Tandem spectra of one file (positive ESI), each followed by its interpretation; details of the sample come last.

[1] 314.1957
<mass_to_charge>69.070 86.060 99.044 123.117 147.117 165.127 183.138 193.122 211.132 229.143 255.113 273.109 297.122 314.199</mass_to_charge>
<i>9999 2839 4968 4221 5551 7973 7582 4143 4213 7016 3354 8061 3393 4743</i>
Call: Ion formula probably C16H28NO5+. This scan alone may not settle the call. Confidence 0.76. tR 4.2 min.
Assigned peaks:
69.070 = C5H9+
86.060 = C4H8NO+
99.044 = C5H7O2+
123.117 = C9H15+ (loss of C7H13NO5)
147.117 = C11H15+ (loss of C5H13NO5)
165.127 = C11H17O+ (loss of C5H11NO4)
183.138 = C11H19O2+ (loss of C5H9NO3)
193.122 = C12H17O2+ (loss of C4H11NO3)
211.132 = C12H19O3+ (loss of C4H9NO2)
229.143 = C12H21O4+ (loss of C4H7NO)
314.199 = C16H28NO5+ precursor

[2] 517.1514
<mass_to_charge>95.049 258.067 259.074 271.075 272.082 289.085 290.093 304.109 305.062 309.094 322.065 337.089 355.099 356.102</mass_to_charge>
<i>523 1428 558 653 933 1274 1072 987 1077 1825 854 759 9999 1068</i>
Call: Precursor loses C6H10O5 to 355.099. Fragments with one fitting formula: 95.049 C6H7O+. tR 4.2 min.

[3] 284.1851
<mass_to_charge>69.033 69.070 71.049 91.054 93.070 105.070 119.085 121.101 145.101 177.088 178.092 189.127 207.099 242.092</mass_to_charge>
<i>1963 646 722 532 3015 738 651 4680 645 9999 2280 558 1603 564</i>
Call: Ion formula probably C15H26NO4+. Some main peaks are unassigned, so the spectrum may be mixed. tR 4.3 min.

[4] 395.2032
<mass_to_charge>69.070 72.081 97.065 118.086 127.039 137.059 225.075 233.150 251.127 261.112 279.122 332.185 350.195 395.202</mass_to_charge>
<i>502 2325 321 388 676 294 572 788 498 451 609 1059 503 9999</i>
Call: Precursor loses C6H10O5 to 233.150. Fragments with one fitting formula: 127.039 C6H7O3+, 118.086 C5H12NO2+, 97.065 C6H9O+, 72.081 C4H10N+, 69.070 C5H9+. tR 4.3 min.

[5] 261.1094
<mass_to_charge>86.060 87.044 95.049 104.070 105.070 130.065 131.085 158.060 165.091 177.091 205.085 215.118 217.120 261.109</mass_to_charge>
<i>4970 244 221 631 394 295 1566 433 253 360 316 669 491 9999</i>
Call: The ion is C13H18NaO4+. This ion alone may not settle the call. tR 4.3 min.

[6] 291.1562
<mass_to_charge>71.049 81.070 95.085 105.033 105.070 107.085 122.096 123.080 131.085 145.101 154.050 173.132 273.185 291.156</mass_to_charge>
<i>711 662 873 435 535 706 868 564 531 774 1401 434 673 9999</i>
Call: The ion is C15H24NaO4+. This ion alone may not settle the call. Confidence 0.97. tR 4.3 min.
Assigned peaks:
71.049 = C4H7O+
81.070 = C6H9+
95.085 = C7H11+ (loss of C8H13NaO4)
105.033 = C7H5O+ (loss of C8H19NaO3)
105.070 = C8H9+ (loss of C7H15NaO4)
107.085 = C8H11+ (loss of C7H13NaO4)
123.080 = C8H11O+ (loss of C7H13NaO3)
131.085 = C10H11+ (loss of C5H13NaO4)
145.101 = C11H13+ (loss of C4H11NaO4)
173.132 = C13H17+ (loss of C2H7NaO4)
291.156 = C15H24NaO4+ precursor

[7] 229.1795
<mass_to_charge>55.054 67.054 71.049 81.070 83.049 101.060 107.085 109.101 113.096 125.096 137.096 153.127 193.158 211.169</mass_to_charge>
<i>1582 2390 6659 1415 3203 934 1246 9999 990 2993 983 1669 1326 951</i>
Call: Ion C13H25O3+, likely [M+H]+ of C13H24O3; structure open. This scan alone may not settle the call. Confidence 0.78. tR 4.3 min.
Assigned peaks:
55.054 = C4H7+ (loss of C9H18O3)
67.054 = C5H7+ (loss of C8H18O3)
71.049 = C4H7O+ (loss of C9H18O2)
81.070 = C6H9+ (loss of C7H16O3)
83.049 = C5H7O+ (loss of C8H18O2)
101.060 = C5H9O2+ (loss of C8H16O)
107.085 = C8H11+ (loss of C5H14O3)
109.101 = C8H13+ (loss of C5H12O3)
113.096 = C7H13O+ (loss of C6H12O2)
125.096 = C8H13O+ (loss of C5H12O2)
153.127 = C10H17O+ (loss of C3H8O2)
193.158 = C13H21O+ (loss of 2 H2O)
211.169 = C13H23O2+ (loss of H2O)

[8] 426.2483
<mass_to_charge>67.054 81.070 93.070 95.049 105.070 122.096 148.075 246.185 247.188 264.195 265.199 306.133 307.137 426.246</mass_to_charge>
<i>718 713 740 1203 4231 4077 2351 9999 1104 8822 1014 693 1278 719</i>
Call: Formula candidates: C22H36NO7+ (84% of fragment height). Precursor loses C6H10O5 to 264.195, C6H12O6 to 246.185. Fragments with one fitting formula: 122.096 C8H12N+, 105.070 C8H9+, 95.049 C6H7O+, 93.070 C7H9+, 81.070 C6H9+, 67.054 C5H7+. tR 4.3 min.

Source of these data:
Organism: Alternaria
Instrument: Q Exactive
Preparation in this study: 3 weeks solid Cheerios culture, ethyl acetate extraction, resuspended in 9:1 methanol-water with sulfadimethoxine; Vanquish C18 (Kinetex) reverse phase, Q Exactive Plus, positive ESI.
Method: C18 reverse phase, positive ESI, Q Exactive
Material: fungal culture extract
Time: 3 weeks
Extract: ethyl acetate
Data set: Chemical and Genetic Fungal Diversity
